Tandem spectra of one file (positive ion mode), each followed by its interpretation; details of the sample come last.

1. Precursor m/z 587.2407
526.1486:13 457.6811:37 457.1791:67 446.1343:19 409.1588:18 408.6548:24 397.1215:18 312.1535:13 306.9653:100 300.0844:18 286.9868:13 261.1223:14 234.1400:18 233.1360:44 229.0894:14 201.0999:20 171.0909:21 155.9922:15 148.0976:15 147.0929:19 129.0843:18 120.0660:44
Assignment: Small ions: 171.0909 C11H11N2+, 120.0660 C4H10NO3+. Retention time: 3.6 min.

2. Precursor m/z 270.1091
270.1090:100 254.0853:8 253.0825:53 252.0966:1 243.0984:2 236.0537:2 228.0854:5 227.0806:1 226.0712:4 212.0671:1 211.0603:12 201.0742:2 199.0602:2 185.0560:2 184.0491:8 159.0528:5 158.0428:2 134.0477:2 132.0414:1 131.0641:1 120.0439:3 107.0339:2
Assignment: [M+H]+ of C12H11N7O; best candidate, uncertain: 4-(2,4,7-triaminopteridin-6-yl)phenol, Nc1nc(N)c2nc(-c3ccc(O)cc3)c(N)nc2n1. Class: Pteridines and derivatives. (p = 0.53). Retention time: 2.5 min.
Ranked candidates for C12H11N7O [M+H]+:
  4-(2,4,7-triaminopteridin-6-yl)phenol, Nc1nc(N)c2nc(-c3ccc(O)cc3)c(N)nc2n1: 0.53
  Nc1nc(N)c2nc(-c3cccc(O)c3)c(N)nc2n1 (in silico): 0.03
  other: 0.44
Peak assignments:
  120.0439 = C7H6NO+
  184.0491 = C10H6N3O+ (C2H6N4 lost)
  211.0603 = C11H7N4O+ (CH5N3 lost)
  226.0712 = C11H8N5O+ (CH4N2 lost)
  253.0825 = C12H9N6O+ (NH3 lost)
  270.1090 = precursor

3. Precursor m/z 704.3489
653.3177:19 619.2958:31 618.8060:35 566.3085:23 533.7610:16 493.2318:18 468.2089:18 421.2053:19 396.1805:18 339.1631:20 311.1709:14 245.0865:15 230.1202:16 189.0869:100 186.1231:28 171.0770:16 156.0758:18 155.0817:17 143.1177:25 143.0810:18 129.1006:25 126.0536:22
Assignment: Small ions: 156.0758 C6H10N3O2+, 143.1177 C7H15N2O+. Retention time: 2.8 min.

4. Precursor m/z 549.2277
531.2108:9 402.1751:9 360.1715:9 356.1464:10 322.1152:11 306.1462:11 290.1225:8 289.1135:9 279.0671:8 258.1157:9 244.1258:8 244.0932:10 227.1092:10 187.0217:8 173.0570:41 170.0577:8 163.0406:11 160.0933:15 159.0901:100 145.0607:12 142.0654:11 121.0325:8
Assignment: Small ions: 142.0654 C10H8N+. Retention time: 2.6 min.

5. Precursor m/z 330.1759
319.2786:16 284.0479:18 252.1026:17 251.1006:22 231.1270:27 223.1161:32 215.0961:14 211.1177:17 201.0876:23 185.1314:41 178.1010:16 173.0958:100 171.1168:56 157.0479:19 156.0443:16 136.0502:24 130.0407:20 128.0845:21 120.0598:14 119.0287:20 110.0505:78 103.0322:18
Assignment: No confident match or formula. Retention time: 3.2 min.

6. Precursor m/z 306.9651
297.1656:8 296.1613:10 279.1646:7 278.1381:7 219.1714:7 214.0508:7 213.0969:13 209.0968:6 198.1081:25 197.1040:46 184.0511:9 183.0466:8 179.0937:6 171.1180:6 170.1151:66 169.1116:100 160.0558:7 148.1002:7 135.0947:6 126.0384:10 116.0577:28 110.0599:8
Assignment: No annotation. Retention time: 3.6 min.

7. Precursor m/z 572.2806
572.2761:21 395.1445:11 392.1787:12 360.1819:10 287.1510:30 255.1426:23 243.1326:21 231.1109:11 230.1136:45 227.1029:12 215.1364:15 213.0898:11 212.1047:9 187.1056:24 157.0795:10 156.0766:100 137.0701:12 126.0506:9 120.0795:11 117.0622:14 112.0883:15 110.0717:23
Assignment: Small ions: 120.0795 C8H10N+. Retention time: 2.8 min.

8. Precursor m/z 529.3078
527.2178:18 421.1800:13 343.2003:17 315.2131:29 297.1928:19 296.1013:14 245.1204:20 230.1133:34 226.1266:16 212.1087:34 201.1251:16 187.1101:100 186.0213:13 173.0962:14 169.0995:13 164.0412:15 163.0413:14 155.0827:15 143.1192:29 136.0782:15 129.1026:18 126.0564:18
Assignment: Small ions: 129.1026 C6H13N2O+. Retention time: 2.6 min.

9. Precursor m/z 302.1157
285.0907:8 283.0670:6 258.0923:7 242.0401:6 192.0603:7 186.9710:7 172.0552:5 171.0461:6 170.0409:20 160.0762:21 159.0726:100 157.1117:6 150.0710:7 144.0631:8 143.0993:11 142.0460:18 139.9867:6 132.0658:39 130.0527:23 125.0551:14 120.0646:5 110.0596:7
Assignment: Small ions: 132.0658 C5H10NO3+, 120.0646 C4H10NO3+. Retention time: 3.3 min.

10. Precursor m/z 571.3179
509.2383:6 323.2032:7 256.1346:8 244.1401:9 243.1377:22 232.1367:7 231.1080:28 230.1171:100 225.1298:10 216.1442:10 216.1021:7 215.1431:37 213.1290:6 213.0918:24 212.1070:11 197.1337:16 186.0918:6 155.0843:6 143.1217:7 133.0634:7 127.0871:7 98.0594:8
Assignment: Small ions: 155.0843 C12H11+, 127.0871 C6H11N2O+. Retention time: 2.6 min.

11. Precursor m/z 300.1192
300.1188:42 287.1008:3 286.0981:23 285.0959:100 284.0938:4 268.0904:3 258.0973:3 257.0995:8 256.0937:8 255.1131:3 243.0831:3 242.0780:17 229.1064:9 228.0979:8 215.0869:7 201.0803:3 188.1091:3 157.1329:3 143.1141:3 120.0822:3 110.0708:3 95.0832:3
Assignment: Candidate ion formulas, none certain: C13H22N3OS2+ 0.11. Retention time: 2.7 min.

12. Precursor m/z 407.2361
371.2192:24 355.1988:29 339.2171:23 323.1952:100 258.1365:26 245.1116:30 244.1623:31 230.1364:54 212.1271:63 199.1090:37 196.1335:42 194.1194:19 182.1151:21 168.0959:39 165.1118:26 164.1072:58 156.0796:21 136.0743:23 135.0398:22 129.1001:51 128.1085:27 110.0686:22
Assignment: Small ions: 164.1072 C10H14NO+, 156.0796 C11H10N+. Retention time: 2.4 min.

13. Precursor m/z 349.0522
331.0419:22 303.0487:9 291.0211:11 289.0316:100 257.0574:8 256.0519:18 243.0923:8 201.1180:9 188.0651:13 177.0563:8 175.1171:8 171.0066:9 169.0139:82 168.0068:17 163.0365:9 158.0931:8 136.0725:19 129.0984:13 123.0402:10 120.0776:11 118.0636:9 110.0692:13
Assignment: Mass differences fit H2O to 331.0419, C2H4O2 to 289.0316. Retention time: 2.9 min.

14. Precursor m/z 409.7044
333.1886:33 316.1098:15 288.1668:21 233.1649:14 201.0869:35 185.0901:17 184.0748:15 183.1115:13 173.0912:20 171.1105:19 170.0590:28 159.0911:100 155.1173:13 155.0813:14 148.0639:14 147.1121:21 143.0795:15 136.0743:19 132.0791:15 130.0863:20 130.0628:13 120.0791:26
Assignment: Small ions: 173.0912 C7H13N2O3+, 159.0911 C10H11N2+, 147.1121 C6H15N2O2+, 130.0863 C6H12NO2+. Often a marker: 159.0911 (tryptophan immonium); isomers are possible. Retention time: 2.8 min.

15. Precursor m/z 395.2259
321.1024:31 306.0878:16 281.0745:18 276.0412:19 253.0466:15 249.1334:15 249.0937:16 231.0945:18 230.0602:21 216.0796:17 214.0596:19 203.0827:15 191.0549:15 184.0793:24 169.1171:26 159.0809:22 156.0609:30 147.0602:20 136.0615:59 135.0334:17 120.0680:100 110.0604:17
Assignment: Small ions: 110.0604 C6H8NO+. Retention time: 3.6 min.

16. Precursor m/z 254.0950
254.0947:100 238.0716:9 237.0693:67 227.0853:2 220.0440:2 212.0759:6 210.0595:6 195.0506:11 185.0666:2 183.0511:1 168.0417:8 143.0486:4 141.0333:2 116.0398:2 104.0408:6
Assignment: Candidate ion formulas, none certain: C11H16N3O2S+ 0.77; C19H12N+ 0.17. If right, neutral C11H15N3O2S, [M+H]+. Under C11H16N3O2S+: main product ions: 237.0693 C11H13N2O2S+, 143.0486 C10H7O+. Retention time: 3.1 min.

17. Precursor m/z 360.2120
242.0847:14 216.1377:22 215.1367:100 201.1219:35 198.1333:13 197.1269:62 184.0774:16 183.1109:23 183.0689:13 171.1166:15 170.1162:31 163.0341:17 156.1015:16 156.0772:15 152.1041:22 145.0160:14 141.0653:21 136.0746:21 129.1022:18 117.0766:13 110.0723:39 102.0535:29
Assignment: Small ions: 156.1015 C8H14NO2+, 129.1022 C6H13N2O+, 102.0535 C4H8NO2+. Candidate ion formulas, none certain: C16H30N3O6+ 0.23. Retention time: 2.6 min.

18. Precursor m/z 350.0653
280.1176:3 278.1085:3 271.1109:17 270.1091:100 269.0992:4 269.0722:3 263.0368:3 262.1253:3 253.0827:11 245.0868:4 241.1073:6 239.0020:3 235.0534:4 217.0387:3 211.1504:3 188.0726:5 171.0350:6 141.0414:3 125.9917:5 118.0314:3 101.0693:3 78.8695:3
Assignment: Ion C12H12N7O4S+, likely [M+H]+ of C12H11N7O4S; structure open. (p = 0.76). Retention time: 2.3 min.
Ranked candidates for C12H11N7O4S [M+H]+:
  Hydroxytriamterene sulfate, Nc1nc(N)c2nc(-c3ccc(OS(=O)(=O)O)cc3)c(N)nc2n1: 0.45
  Nc1nc(N)c2nc(-c3cccc(OS(=O)(=O)O)c3)c(N)nc2n1 (in silico): 0.04
  other: 0.51
Peak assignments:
  253.0827 = C12H9N6O+ (H3NO3S lost)
  270.1091 = C12H12N7O+ (SO3 lost)

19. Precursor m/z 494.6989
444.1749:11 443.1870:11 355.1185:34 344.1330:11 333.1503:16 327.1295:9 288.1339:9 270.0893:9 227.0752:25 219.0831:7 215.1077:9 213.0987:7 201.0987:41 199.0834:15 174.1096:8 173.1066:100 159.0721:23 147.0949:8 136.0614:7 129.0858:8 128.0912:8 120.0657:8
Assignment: Small ions: 173.1066 C11H13N2+, 120.0657 C4H10NO3+. Retention time: 3.6 min.

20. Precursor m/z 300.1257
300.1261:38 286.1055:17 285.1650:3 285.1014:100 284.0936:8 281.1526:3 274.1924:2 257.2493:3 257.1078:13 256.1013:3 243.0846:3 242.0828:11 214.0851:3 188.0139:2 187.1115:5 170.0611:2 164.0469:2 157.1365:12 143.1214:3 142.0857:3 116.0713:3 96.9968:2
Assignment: Candidate ion formulas, none certain: C14H22NO4S+ 0.32. Retention time: 2.6 min.

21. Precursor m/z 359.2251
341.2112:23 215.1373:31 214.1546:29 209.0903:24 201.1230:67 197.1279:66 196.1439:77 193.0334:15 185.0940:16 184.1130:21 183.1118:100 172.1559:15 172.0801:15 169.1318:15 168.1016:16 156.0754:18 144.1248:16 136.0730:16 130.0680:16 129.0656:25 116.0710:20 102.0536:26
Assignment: Small ions: 156.0754 C6H10N3O2+, 116.0710 C5H10NO2+, 102.0536 C4H8NO2+. Retention time: 2.5 min.

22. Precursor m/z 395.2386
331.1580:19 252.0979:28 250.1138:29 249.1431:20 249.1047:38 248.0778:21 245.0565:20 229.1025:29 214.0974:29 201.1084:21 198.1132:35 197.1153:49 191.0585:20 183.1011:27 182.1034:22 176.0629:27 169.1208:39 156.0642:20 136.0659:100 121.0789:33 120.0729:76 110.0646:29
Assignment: No annotation. Retention time: 3.5 min.

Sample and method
Organism or sample type: Homo sapiens
Acquired on: maXis
Preparation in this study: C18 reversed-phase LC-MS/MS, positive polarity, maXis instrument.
Sample metadata: clinical group: inflammatory bowel disease; material: stool; method: C18 LC-MS/MS, positive mode, maXis
Title: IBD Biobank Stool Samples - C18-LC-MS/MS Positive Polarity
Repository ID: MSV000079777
